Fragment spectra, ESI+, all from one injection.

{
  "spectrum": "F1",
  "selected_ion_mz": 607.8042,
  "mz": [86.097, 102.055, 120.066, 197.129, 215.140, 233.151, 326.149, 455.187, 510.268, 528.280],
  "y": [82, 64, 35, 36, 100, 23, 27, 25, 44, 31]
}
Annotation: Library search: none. Formula: undetermined. Fragments with one fitting formula: 120.066 C4H10NO3+, 102.055 C4H8NO2+, 86.097 C5H12N+. Commonly read as 86.097 (leucine or isoleucine immonium), though other structures fit. Observed at 199 s.

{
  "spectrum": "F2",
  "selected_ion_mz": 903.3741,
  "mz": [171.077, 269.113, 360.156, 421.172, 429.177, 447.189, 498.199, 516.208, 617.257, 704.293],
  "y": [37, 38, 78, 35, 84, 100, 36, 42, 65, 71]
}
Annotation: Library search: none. Formula: undetermined. Fragments with one fitting formula: 171.077 C7H11N2O3+. Observed at 228 s.

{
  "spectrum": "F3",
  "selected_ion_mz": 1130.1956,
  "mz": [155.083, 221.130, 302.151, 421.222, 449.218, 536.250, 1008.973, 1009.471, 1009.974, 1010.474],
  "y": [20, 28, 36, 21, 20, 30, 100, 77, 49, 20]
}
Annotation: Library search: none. Formula: undetermined. Fragments with one fitting formula: 155.083 C7H11N2O2+. Observed at 304 s.

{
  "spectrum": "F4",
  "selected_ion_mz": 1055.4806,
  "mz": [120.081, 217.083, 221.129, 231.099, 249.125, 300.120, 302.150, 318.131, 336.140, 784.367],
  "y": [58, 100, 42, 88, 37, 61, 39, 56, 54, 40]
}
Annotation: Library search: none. Formula: undetermined. Fragments with one fitting formula: 120.081 C8H10N+. Commonly read as 120.081 (phenylalanine immonium), though other structures fit. Observed at 313 s.

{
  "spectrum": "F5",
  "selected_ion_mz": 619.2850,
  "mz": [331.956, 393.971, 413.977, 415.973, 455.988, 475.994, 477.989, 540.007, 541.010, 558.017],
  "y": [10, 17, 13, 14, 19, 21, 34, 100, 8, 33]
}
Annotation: Composition C27H49NaO12P+; not identified further. Another ion of the same compound would help confirm this. Some main peaks are unassigned, so the spectrum may be mixed. Observed at 398 s.

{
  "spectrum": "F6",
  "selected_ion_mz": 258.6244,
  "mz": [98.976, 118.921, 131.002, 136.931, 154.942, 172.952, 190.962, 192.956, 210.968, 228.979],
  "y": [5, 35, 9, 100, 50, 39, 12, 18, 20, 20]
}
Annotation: Likely inorganic or metal-containing ion. Observed at 405 s.

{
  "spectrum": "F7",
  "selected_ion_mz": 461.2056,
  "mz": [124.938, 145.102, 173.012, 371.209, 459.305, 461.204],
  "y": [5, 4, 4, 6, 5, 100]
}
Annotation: Best ion formula, uncertain: C25H30N2NaO5+. Observed at 455 s.

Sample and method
Organism or sample type: Homo sapiens
Mass spectrometer: maXis
Study design: Human plasma from a cohort with HIV, AIDS and depression, plus healthy participants, was profiled to test a low-biomass untargeted metabolomics protocol. Groups are defined by health status, and extraction blanks are included.
Material: blood plasma
Clinical group: depression
Extract: ethanol-water (9:1)
Method: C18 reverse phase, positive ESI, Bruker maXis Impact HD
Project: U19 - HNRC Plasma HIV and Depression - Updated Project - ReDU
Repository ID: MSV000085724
